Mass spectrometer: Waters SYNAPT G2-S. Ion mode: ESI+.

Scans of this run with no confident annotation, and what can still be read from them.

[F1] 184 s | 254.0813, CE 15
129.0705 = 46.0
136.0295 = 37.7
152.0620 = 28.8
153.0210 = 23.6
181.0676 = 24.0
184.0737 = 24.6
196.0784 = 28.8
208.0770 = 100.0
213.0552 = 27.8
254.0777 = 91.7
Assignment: Ion formula probably C15H12NO3+.

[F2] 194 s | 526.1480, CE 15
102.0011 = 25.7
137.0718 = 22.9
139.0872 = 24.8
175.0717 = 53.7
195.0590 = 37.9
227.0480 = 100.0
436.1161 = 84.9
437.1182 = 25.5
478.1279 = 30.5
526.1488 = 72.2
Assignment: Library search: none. Tentative formulas, best first: C22H28N3O10S+ (96% of fragment height).

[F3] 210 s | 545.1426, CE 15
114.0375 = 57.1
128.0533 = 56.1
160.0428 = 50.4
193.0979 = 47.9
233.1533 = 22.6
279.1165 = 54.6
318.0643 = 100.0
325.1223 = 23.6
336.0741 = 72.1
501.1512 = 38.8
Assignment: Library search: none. Tentative formulas, best first: C22H29N2O12S+ (100% of fragment height). Mass differences fit CO2 to 501.1512.

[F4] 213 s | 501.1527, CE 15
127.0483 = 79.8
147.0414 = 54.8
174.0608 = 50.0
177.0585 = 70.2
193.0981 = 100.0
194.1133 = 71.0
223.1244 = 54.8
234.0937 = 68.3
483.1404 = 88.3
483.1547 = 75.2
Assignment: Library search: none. No confident formula. Mass differences fit H2O to 483.1404.

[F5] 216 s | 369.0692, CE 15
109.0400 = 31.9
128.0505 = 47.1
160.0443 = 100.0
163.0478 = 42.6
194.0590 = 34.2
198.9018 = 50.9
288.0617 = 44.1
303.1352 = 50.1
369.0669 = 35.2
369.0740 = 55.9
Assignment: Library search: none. No confident formula. Low-mass fragments fit 128.0505 C9H6N+.

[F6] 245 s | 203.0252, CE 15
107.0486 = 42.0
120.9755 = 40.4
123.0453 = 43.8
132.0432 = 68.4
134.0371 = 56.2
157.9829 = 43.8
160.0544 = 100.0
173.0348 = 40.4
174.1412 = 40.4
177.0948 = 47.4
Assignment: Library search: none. No confident formula. Low-mass fragments fit 123.0453 C7H7O2+.

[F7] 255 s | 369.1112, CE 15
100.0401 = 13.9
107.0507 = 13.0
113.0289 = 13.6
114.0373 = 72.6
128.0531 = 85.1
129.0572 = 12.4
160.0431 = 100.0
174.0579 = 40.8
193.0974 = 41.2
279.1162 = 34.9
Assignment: Tentatively Penicilloic V Acid, CC1(C)SC(C(NC(=O)COc2ccccc2)C(=O)O)NC1C(=O)O (C16H20N2O6S, [M+H]+).
Peaks:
100.0401 C4H6NO2+
114.0373 C5H8NS+
128.0531 C6H10NS+
160.0431 C6H10NO2S+
174.0579 C7H12NO2S+ (C9H9NO4 lost)
193.0974 C10H13N2O2+ (C6H8O4S lost)
279.1162 C14H19N2O2S+ (C2H2O4 lost)
Structure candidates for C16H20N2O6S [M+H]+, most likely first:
0.66 Penicilloic V Acid, CC1(C)SC(C(NC(=O)COc2ccccc2)C(=O)O)NC1C(=O)O
0.34 something else

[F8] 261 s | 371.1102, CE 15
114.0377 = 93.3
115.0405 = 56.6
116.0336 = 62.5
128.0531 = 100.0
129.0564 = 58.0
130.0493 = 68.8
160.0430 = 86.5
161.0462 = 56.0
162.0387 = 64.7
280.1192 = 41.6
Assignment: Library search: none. No confident formula. Low-mass fragments fit 116.0336 C4H6NO3+.

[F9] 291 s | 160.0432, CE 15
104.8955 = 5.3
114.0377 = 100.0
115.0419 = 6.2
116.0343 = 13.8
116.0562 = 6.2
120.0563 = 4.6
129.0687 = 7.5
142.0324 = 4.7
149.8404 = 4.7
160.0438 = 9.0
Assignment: Ion formula probably C6H10NO2S+.
Peaks:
114.0377 C5H8NS+ (CH2O2 lost)
142.0324 C6H8NOS+ (H2O lost)
160.0438 C6H10NO2S+ precursor

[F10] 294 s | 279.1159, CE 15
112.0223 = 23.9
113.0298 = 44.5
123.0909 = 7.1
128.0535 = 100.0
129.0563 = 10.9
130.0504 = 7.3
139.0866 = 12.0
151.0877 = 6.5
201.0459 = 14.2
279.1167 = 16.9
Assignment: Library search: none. Tentative formulas, best first: C14H19N2O2S+ (89% of fragment height). If right, neutral C14H18N2O2S, [M+H]+. Under C14H19N2O2S+: fragments: 151.0877 C8H11N2O+, 139.0866 C7H11N2O+, 128.0535 C6H10NS+, 123.0909 C7H11N2+, 112.0223 C5H6NS+.

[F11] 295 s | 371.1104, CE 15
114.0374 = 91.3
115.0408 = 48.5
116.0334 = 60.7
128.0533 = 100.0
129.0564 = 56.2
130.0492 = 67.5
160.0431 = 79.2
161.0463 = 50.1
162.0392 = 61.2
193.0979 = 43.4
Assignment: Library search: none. No confident formula. Low-mass fragments fit 116.0334 C4H6NO3+.

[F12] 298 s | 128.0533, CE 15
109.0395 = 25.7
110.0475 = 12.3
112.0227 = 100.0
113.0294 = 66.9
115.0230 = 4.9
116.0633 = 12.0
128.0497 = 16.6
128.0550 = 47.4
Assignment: Likely formula C6H9NS ([M+H]+, ion C6H10NS+).
Peaks:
112.0227 C5H6NS+ (CH4 lost)
Structure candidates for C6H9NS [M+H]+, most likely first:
0.44 2-ethyl-4-methylthiazole, CCc1nc(C)cs1
0.12 4-ethyl-5-methylthiazole, CCc1ncsc1C
0.07 5-Ethyl-4-methylthiazole, CCc1scnc1C
0.37 something else

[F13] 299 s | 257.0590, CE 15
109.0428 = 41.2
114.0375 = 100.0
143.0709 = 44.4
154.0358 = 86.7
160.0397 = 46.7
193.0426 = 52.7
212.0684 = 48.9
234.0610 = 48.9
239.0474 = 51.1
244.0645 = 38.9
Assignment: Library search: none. No confident formula. Mass differences fit H2O to 239.0474, CH2O2 + H2O to 193.0426.

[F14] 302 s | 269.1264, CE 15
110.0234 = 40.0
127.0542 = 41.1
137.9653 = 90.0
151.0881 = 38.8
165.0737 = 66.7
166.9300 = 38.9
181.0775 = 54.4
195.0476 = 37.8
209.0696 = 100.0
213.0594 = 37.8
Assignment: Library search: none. No confident formula. Low-mass fragments fit 127.0542 C10H7+.

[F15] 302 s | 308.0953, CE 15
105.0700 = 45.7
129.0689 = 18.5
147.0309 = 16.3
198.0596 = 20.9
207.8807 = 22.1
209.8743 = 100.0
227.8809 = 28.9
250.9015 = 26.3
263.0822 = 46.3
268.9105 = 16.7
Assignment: Ion formula C15H18NO4S+; adduct and structure open. This ion alone may not settle the call. Much of the strong signal is not assigned to this ion.

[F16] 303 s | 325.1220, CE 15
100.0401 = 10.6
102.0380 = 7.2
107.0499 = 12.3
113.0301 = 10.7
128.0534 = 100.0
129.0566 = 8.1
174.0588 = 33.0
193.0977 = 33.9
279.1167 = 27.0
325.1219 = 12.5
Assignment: Likely CC1(C)SC(CNC(=O)COc2ccccc2)NC1C(=O)O (C15H20N2O4S, [M+H]+).
Peaks:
100.0401 C4H6NO2+
102.0380 C4H8NS+
107.0499 C7H7O+ (piece *COc1ccccc1)
128.0534 C6H10NS+ (C9H11NO4 lost)
174.0588 C7H12NO2S+ (piece *CC1NC(C(=O)O)C(C)(C)S1)
193.0977 C10H13N2O2+ (C5H8O2S lost)
279.1167 C14H19N2O2S+ (CH2O2 lost)
325.1219 C15H21N2O4S+ precursor
Structure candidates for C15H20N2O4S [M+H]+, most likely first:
0.74 CC1(C)SC(CNC(=O)COc2ccccc2)NC1C(=O)O
0.26 something else

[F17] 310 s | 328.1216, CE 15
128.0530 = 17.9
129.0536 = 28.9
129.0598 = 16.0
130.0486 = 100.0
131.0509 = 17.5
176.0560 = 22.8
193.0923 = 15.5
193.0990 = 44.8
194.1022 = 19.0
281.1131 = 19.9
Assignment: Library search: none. No confident formula.

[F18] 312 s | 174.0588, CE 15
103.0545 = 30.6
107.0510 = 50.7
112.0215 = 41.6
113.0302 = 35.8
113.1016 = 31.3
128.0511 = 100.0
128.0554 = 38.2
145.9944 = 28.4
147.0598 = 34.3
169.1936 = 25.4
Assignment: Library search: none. No confident formula.

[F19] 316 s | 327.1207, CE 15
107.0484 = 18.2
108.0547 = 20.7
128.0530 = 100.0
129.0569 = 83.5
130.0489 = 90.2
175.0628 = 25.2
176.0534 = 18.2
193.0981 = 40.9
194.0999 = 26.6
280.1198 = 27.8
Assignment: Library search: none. No confident formula.

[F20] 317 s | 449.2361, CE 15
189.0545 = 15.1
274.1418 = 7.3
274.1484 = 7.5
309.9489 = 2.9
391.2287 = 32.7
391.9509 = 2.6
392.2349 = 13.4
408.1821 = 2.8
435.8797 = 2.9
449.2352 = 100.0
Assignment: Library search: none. No confident formula.

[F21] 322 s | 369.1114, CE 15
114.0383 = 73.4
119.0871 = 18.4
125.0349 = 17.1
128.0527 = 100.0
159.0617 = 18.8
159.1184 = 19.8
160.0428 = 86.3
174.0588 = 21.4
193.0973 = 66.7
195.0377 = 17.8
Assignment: Likely formula C16H20N2O6S ([M+H]+, ion C16H21N2O6S+).
Peaks:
114.0383 C5H8NS+
125.0349 C5H5N2O2+
128.0527 C6H10NS+
160.0428 C6H10NO2S+
174.0588 C7H12NO2S+ (C9H9NO4 lost)
193.0973 C10H13N2O2+ (C6H8O4S lost)
Structure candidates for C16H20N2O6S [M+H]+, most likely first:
0.44 Penicilloic V Acid, CC1(C)SC(C(NC(=O)COc2ccccc2)C(=O)O)NC1C(=O)O
0.09 CC1(C)SC(C(NC(=O)C(O)c2ccccc2)C(=O)O)NC1C(=O)O
0.47 something else

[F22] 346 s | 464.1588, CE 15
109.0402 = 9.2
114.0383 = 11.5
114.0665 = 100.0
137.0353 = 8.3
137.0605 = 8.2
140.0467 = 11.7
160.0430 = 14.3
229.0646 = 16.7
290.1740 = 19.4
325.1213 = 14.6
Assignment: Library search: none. No confident formula.

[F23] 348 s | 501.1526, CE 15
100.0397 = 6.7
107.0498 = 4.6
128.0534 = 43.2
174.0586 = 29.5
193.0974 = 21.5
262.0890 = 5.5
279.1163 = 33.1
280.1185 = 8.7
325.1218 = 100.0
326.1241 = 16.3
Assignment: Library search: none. Tentative formulas, best first: C21H29N2O10S+ (100% of fragment height). Mass differences fit C6H8O6 to 325.1218. Low-mass fragments fit 100.0397 C4H6NO2+.

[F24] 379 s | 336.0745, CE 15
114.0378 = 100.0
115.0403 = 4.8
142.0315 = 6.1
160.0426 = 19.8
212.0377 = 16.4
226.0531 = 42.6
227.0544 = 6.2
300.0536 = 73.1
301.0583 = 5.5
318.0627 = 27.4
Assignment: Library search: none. Tentative formulas, best first: C12H18NO8S+ (84% of fragment height). If right, neutral C12H17NO8S, [M+H]+. Under C12H18NO8S+: fragment formulas: 318.0627 C12H16NO7S+, 300.0536 C12H14NO6S+, 226.0531 C10H12NO3S+, 212.0377 C9H10NO3S+, 160.0426 C6H10NO2S+, 142.0315 C6H8NOS+, 114.0378 C5H8NS+. Mass differences fit H2O to 318.0627, 2 H2O to 300.0536, C6H8O6 to 160.0426.

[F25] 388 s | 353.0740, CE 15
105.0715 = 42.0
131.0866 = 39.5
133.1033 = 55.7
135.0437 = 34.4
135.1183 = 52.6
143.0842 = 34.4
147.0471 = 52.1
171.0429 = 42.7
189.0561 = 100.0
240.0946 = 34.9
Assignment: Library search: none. No confident formula. Low-mass fragments fit 135.1183 C10H15+, 131.0866 C10H11+.

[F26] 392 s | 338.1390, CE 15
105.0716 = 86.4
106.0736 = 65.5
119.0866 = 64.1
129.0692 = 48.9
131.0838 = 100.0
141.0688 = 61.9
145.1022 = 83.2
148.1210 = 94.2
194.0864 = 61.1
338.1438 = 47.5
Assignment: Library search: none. No confident formula. Low-mass fragments fit 145.1022 C11H13+, 119.0866 C9H11+.

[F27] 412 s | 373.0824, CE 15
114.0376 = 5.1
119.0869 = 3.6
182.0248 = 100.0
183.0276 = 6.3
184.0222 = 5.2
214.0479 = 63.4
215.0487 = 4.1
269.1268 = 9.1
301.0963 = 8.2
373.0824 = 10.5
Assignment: [M+Na]+ of C16H18N2O5S; probably penicillin v, CC1(C)SC2C(NC(=O)COc3ccccc3)C(=O)N2C1C(=O)O or a near isomer.
Peaks:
114.0376 C5H8NS+
214.0479 C10H9NNaO3+ (C6H9NO2S lost)
301.0963 C14H18N2NaO2S+ (C2O3 lost)
373.0824 C16H18N2NaO5S+ precursor
Structure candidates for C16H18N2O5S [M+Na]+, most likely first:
0.29 penicillin v, CC1(C)SC2C(NC(=O)COc3ccccc3)C(=O)N2C1C(=O)O
0.07 Penicillin X, CC1(C)SC2C(NC(=O)Cc3ccc(O)cc3)C(=O)N2C1C(=O)O
0.64 something else

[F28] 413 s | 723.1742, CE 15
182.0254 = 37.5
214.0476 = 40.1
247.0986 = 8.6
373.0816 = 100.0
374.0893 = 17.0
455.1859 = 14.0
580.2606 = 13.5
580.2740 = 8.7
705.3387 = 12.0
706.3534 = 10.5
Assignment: [2M+Na]+ of C16H18N2O5S; probably penicillin v, CC1(C)SC2C(NC(=O)COc3ccccc3)C(=O)N2C1C(=O)O or a near isomer. This ion alone may not settle the call.

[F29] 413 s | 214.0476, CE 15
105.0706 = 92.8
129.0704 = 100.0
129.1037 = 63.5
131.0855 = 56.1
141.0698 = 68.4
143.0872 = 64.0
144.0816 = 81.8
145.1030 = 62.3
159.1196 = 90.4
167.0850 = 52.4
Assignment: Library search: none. No confident formula. Low-mass fragments fit 105.0706 C8H9+.

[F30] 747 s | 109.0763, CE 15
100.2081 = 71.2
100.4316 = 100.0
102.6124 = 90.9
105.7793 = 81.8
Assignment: Ion formula probably C6H9N2+. May be an in-source fragment. Much of the strong signal is not assigned to this ion. The spectrum may be mixed.
